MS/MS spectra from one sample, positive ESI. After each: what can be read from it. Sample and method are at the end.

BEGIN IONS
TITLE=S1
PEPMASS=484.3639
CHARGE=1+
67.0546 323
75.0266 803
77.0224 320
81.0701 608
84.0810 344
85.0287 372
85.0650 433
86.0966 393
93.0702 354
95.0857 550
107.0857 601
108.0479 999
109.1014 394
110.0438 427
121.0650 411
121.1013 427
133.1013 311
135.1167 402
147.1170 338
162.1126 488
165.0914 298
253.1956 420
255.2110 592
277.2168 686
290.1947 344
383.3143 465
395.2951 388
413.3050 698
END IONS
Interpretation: Composition C27H50NO6+; not identified further. A better scan would help confirm this. RT = 4.1 min.
Assigned peaks: 67.0546 C5H7+ | 81.0701 C6H9+ | 85.0287 C4H5O2+ | 85.0650 C5H9O+ | 93.0702 C7H9+ | 95.0857 C7H11+ | 107.0857 C8H11+ | 109.1014 C8H13+ | 121.0650 C8H9O+ | 133.1013 C10H13+ | 135.1167 C10H15+ | 147.1170 C11H15+ | 162.1126 C7H16NO3+ | 165.0914 C10H13O2+ | 253.1956 C19H25+ | 255.2110 C19H27+ | 277.2168 C18H29O2+ | 395.2951 C27H39O2+ (H11NO4 lost) | 413.3050 C27H41O3+ (H9NO3 lost)

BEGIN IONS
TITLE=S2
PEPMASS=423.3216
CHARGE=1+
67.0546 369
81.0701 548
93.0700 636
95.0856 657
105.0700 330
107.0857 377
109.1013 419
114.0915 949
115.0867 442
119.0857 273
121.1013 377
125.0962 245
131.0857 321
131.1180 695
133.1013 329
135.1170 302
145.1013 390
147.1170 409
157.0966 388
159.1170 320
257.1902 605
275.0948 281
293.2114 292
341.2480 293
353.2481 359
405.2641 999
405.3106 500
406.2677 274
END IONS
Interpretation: C24H43N2O4+; most likely C24H42N2O4 as [M+H]+. No structure assigned. A better scan would help confirm this. RT = 4.1 min.
Assigned peaks: 67.0546 C5H7+ | 81.0701 C6H9+ | 93.0700 C7H9+ | 95.0856 C7H11+ | 105.0700 C8H9+ | 107.0857 C8H11+ | 109.1013 C8H13+ | 114.0915 C6H12NO+ | 115.0867 C5H11N2O+ | 119.0857 C9H11+ | 125.0962 C8H13O+ | 131.0857 C10H11+ | 131.1180 C6H15N2O+ | 133.1013 C10H13+ | 135.1170 C10H15+ | 145.1013 C11H13+ | 147.1170 C11H15+ | 157.0966 C7H13N2O2+ | 159.1170 C12H15+ | 293.2114 C18H29O3+ | 341.2480 C23H33O2+ (CH10N2O2 lost)

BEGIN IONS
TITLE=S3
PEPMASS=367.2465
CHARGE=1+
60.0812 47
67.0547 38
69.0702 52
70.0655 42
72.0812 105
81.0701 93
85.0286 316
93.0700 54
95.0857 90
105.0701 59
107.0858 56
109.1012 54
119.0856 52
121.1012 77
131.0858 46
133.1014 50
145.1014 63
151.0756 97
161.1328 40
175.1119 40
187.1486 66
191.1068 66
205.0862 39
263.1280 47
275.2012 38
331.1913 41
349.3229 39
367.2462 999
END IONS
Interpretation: Fragments with one fitting formula: 161.1328 C12H17+, 151.0756 C9H11O2+, 145.1014 C11H13+, 133.1014 C10H13+, 131.0858 C10H11+, 119.0856 C9H11+, 109.1012 C8H13+, 107.0858 C8H11+, 105.0701 C8H9+, 95.0857 C7H11+, 93.0700 C7H9+, 85.0286 C4H5O2+, 81.0701 C6H9+, 72.0812 C4H10N+, 70.0655 C4H8N+, 69.0702 C5H9+, 67.0547 C5H7+, 60.0812 C3H10N+. Commonly read as 85.0286 (the acylcarnitine marker), though other structures fit. No formula scored well. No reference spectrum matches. RT = 4.1 min

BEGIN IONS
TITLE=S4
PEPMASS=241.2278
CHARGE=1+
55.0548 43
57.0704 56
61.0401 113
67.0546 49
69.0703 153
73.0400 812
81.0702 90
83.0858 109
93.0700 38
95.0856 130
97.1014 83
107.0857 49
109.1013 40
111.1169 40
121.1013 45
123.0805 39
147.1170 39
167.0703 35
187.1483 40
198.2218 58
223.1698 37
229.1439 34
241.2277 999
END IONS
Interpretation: Ion formula probably C14H29N2O+. RT = 4.1 min.
Assigned peaks: 55.0548 C4H7+ | 57.0704 C4H9+ | 67.0546 C5H7+ | 69.0703 C5H9+ | 73.0400 C2H5N2O+ | 81.0702 C6H9+ | 83.0858 C6H11+ | 93.0700 C7H9+ | 95.0856 C7H11+ | 97.1014 C7H13+ | 107.0857 C8H11+ | 109.1013 C8H13+ | 111.1169 C8H15+ | 123.0805 C8H11O+ | 198.2218 C13H28N+ (HNCO lost) | 241.2277 C14H29N2O+ (precursor)

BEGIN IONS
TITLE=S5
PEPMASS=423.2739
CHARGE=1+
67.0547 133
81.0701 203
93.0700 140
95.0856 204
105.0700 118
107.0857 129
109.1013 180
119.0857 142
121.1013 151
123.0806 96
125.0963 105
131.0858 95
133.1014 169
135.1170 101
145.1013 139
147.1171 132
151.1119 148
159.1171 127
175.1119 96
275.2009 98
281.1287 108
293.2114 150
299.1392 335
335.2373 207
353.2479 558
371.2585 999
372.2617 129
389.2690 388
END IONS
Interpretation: Composition C24H39O6+; not identified further. A better scan would help confirm this. RT = 4.1 min

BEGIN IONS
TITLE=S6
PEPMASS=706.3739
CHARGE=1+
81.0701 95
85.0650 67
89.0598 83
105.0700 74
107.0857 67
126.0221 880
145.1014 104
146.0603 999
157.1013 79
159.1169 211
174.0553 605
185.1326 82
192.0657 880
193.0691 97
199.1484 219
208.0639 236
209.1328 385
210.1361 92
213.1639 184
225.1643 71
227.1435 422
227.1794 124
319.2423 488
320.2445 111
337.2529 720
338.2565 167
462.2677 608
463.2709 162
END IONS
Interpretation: Ion formula probably C36H56N3O9S+. RT = 4.1 min.
Assigned peaks: 81.0701 C6H9+ | 85.0650 C5H9O+ | 105.0700 C8H9+ | 107.0857 C8H11+ | 126.0221 C2H8NO3S+ | 145.1014 C11H13+ | 146.0603 C9H8NO+ | 157.1013 C12H13+ | 159.1169 C12H15+ | 174.0553 C10H8NO2+ | 185.1326 C14H17+ | 192.0657 C10H10NO3+ | 199.1484 C15H19+ | 208.0639 C7H14NO4S+ | 213.1639 C16H21+ | 225.1643 C17H21+ | 227.1435 C16H19O+ | 227.1794 C17H23+ | 462.2677 C26H40NO4S+

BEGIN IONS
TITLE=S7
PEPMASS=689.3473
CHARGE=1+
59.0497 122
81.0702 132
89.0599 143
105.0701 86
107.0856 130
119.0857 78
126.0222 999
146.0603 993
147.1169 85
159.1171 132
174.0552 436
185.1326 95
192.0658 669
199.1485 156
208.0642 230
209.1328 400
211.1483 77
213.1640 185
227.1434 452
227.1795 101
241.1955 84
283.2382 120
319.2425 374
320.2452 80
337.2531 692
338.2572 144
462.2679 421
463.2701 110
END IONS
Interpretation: Ion formula probably C36H53N2O9S+. RT = 4.1 min.
Assigned peaks: 59.0497 C3H7O+ | 81.0702 C6H9+ | 105.0701 C8H9+ | 107.0856 C8H11+ | 119.0857 C9H11+ | 126.0222 C2H8NO3S+ | 146.0603 C9H8NO+ | 147.1169 C11H15+ | 159.1171 C12H15+ | 174.0552 C10H8NO2+ | 185.1326 C14H17+ | 192.0658 C10H10NO3+ | 199.1485 C15H19+ | 208.0642 C7H14NO4S+ | 211.1483 C16H19+ | 213.1640 C16H21+ | 227.1434 C16H19O+ | 227.1795 C17H23+ | 241.1955 C18H25+ | 283.2382 C16H31N2O2+ | 462.2679 C26H40NO4S+

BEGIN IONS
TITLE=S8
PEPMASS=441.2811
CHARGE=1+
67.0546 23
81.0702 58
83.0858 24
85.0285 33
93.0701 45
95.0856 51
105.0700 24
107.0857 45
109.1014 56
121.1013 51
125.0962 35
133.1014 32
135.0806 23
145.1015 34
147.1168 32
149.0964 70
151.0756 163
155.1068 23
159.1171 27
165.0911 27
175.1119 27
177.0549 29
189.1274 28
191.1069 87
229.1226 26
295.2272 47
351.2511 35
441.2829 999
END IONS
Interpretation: Fragments with one fitting formula: 159.1171 C12H15+, 155.1068 C9H15O2+, 151.0756 C9H11O2+, 149.0964 C10H13O+, 147.1168 C11H15+, 145.1015 C11H13+, 135.0806 C9H11O+, 133.1014 C10H13+, 125.0962 C8H13O+, 109.1014 C8H13+, 107.0857 C8H11+, 105.0700 C8H9+, 95.0856 C7H11+, 93.0701 C7H9+, 85.0285 C4H5O2+, 83.0858 C6H11+, 81.0702 C6H9+, 67.0546 C5H7+. Candidate ion formulas, none certain: C19H41N2O9+ 0.26. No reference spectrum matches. RT = 4.1 min

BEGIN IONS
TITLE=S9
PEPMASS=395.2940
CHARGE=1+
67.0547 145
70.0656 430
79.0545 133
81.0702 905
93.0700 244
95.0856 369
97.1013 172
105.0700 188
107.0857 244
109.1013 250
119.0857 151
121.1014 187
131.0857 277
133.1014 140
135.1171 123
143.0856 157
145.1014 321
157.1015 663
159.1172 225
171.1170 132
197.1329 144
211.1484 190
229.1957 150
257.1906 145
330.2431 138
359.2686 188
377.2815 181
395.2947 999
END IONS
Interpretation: Fragments with one fitting formula: 171.1170 C13H15+, 159.1172 C12H15+, 157.1015 C12H13+, 145.1014 C11H13+, 143.0856 C11H11+, 135.1171 C10H15+, 133.1014 C10H13+, 131.0857 C10H11+, 119.0857 C9H11+, 109.1013 C8H13+, 107.0857 C8H11+, 105.0700 C8H9+, 97.1013 C7H13+, 95.0856 C7H11+, 93.0700 C7H9+, 81.0702 C6H9+, 79.0545 C6H7+, 70.0656 C4H8N+, 67.0547 C5H7+. Commonly read as 70.0656 (proline immonium), though other structures fit. No formula scored well. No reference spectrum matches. RT = 4.1 min

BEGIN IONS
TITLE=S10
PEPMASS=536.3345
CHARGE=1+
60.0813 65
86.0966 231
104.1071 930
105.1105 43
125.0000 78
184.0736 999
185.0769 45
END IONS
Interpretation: A weak lead: LPC 18:2;O, C26H50NO8P, [M+H]+. RT = 4.1 min.
Assigned peaks: 60.0813 C3H10N+ | 86.0966 C5H12N+ | 104.1071 C5H14NO+ | 125.0000 C2H6O4P+ | 184.0736 C5H15NO4P+

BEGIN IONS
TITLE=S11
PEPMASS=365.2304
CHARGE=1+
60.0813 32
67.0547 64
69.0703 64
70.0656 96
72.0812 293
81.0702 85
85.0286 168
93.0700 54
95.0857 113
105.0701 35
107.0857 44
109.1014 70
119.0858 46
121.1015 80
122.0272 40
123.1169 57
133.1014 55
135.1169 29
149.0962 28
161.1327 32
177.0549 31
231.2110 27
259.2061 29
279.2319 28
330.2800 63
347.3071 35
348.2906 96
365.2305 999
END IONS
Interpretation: Fragments with one fitting formula: 161.1327 C12H17+, 149.0962 C10H13O+, 135.1169 C10H15+, 133.1014 C10H13+, 123.1169 C9H15+, 119.0858 C9H11+, 109.1014 C8H13+, 107.0857 C8H11+, 105.0701 C8H9+, 95.0857 C7H11+, 93.0700 C7H9+, 85.0286 C4H5O2+, 81.0702 C6H9+, 72.0812 C4H10N+, 70.0656 C4H8N+, 69.0703 C5H9+, 67.0547 C5H7+, 60.0813 C3H10N+. Commonly read as 85.0286 (the acylcarnitine marker), 70.0656 (proline immonium), though other structures fit. No formula scored well. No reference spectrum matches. RT = 4.1 min

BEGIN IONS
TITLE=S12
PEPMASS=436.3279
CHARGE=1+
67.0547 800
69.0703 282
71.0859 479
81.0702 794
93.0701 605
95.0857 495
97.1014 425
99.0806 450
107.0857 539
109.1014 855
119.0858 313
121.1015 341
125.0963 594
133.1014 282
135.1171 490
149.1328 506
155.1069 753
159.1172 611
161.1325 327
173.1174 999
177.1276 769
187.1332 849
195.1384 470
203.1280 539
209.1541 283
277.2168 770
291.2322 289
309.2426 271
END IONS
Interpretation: C22H46NO7+; most likely C22H42O7 as [M+NH4]+. No structure assigned. RT = 4.1 min.
Assigned peaks: 67.0547 C5H7+ | 69.0703 C5H9+ | 71.0859 C5H11+ | 81.0702 C6H9+ | 93.0701 C7H9+ | 95.0857 C7H11+ | 97.1014 C7H13+ | 99.0806 C6H11O+ | 107.0857 C8H11+ | 109.1014 C8H13+ | 119.0858 C9H11+ | 125.0963 C8H13O+ | 133.1014 C10H13+ | 135.1171 C10H15+ | 149.1328 C11H17+ | 155.1069 C9H15O2+ | 159.1172 C12H15+ | 161.1325 C12H17+ | 173.1174 C9H17O3+ | 177.1276 C12H17O+ | 187.1332 C10H19O3+ | 195.1384 C12H19O2+ | 203.1280 C10H19O4+ | 209.1541 C13H21O2+ | 291.2322 C19H31O2+ | 309.2426 C19H33O3+

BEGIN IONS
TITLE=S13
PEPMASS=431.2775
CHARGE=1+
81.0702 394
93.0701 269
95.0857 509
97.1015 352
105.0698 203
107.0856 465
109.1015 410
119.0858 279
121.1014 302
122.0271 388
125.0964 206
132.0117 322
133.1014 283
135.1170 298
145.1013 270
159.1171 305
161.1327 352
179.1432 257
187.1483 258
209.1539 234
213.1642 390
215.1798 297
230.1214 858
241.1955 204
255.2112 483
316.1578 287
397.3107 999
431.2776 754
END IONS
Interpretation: C24H40NaO5+; most likely C24H40O5 as [M+Na]+. No structure assigned. Class: Steroids and steroid derivatives. RT = 4.1 min.
Assigned peaks: 81.0702 C6H9+ | 93.0701 C7H9+ | 95.0857 C7H11+ | 97.1015 C7H13+ | 105.0698 C8H9+ | 107.0856 C8H11+ | 109.1015 C8H13+ | 119.0858 C9H11+ | 125.0964 C8H13O+ | 133.1014 C10H13+ | 135.1170 C10H15+ | 145.1013 C11H13+ | 159.1171 C12H15+ | 161.1327 C12H17+ | 179.1432 C12H19O+ | 187.1483 C14H19+ | 209.1539 C13H21O2+ | 213.1642 C16H21+ | 215.1798 C16H23+ | 241.1955 C18H25+ | 255.2112 C19H27+ | 431.2776 C24H40NaO5+ (precursor)

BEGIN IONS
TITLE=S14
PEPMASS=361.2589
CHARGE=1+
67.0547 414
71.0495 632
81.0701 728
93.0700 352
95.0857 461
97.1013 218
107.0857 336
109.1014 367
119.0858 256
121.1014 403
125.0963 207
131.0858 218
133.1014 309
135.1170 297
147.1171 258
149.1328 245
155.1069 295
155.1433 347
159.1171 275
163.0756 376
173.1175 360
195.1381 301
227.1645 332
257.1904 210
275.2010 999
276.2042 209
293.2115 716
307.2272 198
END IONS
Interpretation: A weak lead: FA 18:1;O4 methyl ester, C19H36O6, [M+H]+. RT = 4.1 min.
Assigned peaks: 67.0547 C5H7+ | 71.0495 C4H7O+ | 81.0701 C6H9+ | 93.0700 C7H9+ | 95.0857 C7H11+ | 97.1013 C7H13+ | 107.0857 C8H11+ | 109.1014 C8H13+ | 119.0858 C9H11+ | 125.0963 C8H13O+ | 131.0858 C10H11+ | 133.1014 C10H13+ | 135.1170 C10H15+ | 147.1171 C11H15+ | 149.1328 C11H17+ | 155.1069 C9H15O2+ | 155.1433 C10H19O+ | 159.1171 C12H15+ | 163.0756 C10H11O2+ | 173.1175 C9H17O3+ | 195.1381 C12H19O2+ | 227.1645 C13H23O3+ | 257.1904 C18H25O+ | 275.2010 C18H27O2+ (CH10O4 lost) | 293.2115 C18H29O3+ (CH8O3 lost) | 307.2272 C19H31O3+ (3 H2O lost)

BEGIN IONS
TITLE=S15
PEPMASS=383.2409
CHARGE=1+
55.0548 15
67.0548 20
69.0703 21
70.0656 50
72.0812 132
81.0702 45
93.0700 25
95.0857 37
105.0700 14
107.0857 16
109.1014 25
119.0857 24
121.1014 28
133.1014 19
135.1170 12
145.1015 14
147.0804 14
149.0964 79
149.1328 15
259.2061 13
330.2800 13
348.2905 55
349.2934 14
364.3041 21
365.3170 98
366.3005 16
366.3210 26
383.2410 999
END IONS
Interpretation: Fragments with one fitting formula: 149.1328 C11H17+, 149.0964 C10H13O+, 145.1015 C11H13+, 135.1170 C10H15+, 133.1014 C10H13+, 119.0857 C9H11+, 109.1014 C8H13+, 107.0857 C8H11+, 105.0700 C8H9+, 95.0857 C7H11+, 93.0700 C7H9+, 81.0702 C6H9+, 72.0812 C4H10N+, 70.0656 C4H8N+, 69.0703 C5H9+, 67.0548 C5H7+, 55.0548 C4H7+. Commonly read as 70.0656 (proline immonium), though other structures fit. No formula scored well. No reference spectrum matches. RT = 4.1 min

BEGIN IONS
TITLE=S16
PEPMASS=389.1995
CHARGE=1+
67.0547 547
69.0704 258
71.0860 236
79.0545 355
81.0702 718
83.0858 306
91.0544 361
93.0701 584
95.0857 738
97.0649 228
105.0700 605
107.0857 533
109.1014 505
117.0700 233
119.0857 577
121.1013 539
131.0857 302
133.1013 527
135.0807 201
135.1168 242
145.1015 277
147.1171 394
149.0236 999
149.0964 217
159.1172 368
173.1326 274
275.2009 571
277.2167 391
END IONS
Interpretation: Candidate ion formulas, none certain: C22H30ClN2O2+ 0.56. If right, neutral C22H29ClN2O2, [M+H]+. Assuming C22H30ClN2O2+: main product ions: 277.2167 C18H29O2+, 275.2009 C18H27O2+, 173.1326 C13H17+, 159.1172 C12H15+, 149.0964 C10H13O+, 147.1171 C11H15+, 145.1015 C11H13+, 135.1168 C10H15+, 135.0807 C9H11O+, 133.1013 C10H13+, 131.0857 C10H11+, 119.0857 C9H11+, 117.0700 C9H9+, 109.1014 C8H13+, 107.0857 C8H11+, 105.0700 C8H9+, 97.0649 C6H9O+, 95.0857 C7H11+, 93.0701 C7H9+, 91.0544 C7H7+, 83.0858 C6H11+, 81.0702 C6H9+, 79.0545 C6H7+, 71.0860 C5H11+, 69.0704 C5H9+, 67.0547 C5H7+. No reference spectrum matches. RT = 4.1 min

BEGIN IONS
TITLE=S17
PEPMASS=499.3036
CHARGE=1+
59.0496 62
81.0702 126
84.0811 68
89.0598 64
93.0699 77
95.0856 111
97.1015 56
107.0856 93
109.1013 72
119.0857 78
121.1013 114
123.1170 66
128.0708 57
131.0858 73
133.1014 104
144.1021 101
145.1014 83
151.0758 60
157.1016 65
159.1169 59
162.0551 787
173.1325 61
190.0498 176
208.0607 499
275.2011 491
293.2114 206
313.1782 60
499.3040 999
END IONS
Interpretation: Ion formula probably C28H44NaO6+. This ion alone may not settle the call. RT = 4.1 min

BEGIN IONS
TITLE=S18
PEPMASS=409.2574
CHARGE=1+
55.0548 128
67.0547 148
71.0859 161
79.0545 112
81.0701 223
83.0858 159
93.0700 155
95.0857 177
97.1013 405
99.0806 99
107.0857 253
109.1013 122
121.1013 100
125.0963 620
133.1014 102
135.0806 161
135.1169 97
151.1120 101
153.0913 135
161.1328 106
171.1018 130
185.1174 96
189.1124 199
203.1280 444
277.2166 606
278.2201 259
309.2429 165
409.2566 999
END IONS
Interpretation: Ion formula probably C21H38NaO6+. This ion alone may not settle the call. RT = 4.2 min.
Assigned peaks: 55.0548 C4H7+ | 67.0547 C5H7+ | 71.0859 C5H11+ | 79.0545 C6H7+ | 81.0701 C6H9+ | 83.0858 C6H11+ | 93.0700 C7H9+ | 95.0857 C7H11+ | 97.1013 C7H13+ | 99.0806 C6H11O+ | 107.0857 C8H11+ | 109.1013 C8H13+ | 125.0963 C8H13O+ | 133.1014 C10H13+ | 135.0806 C9H11O+ | 135.1169 C10H15+ | 151.1120 C10H15O+ | 153.0913 C9H13O2+ | 161.1328 C12H17+ | 171.1018 C9H15O3+ | 185.1174 C10H17O3+ | 189.1124 C9H17O4+ | 203.1280 C10H19O4+ | 277.2166 C18H29O2+ | 309.2429 C19H33O3+ | 409.2566 C21H38NaO6+ (precursor)

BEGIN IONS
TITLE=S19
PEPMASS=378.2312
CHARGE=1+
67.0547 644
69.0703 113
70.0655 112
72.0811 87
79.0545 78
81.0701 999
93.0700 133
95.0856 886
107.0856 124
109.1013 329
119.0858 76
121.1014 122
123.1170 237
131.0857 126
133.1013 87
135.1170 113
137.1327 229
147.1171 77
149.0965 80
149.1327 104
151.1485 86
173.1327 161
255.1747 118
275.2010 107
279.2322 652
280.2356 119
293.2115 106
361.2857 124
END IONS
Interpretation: C18H36NO5S+; most likely C18H32O5S as [M+NH4]+. No structure assigned. RT = 4.2 min.
Assigned peaks: 67.0547 C5H7+ | 69.0703 C5H9+ | 79.0545 C6H7+ | 81.0701 C6H9+ | 93.0700 C7H9+ | 95.0856 C7H11+ | 107.0856 C8H11+ | 109.1013 C8H13+ | 119.0858 C9H11+ | 123.1170 C9H15+ | 131.0857 C10H11+ | 133.1013 C10H13+ | 135.1170 C10H15+ | 137.1327 C10H17+ | 147.1171 C11H15+ | 149.0965 C10H13O+ | 149.1327 C11H17+ | 151.1485 C11H19+ | 173.1327 C13H17+ | 275.2010 C18H27O2+ | 279.2322 C18H31O2+ (H5NO3S lost) | 293.2115 C18H29O3+ (H7NO2S lost)

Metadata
Source: Mus musculus
MS platform: Q Exactive
Preparation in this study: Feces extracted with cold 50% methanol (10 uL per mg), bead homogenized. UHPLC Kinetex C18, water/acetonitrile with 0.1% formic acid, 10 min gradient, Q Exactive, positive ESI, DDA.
Material: feces
Method: C18 positive mode DDA Q Exactive
Title: Maternal Infant Mouse Antibiotics
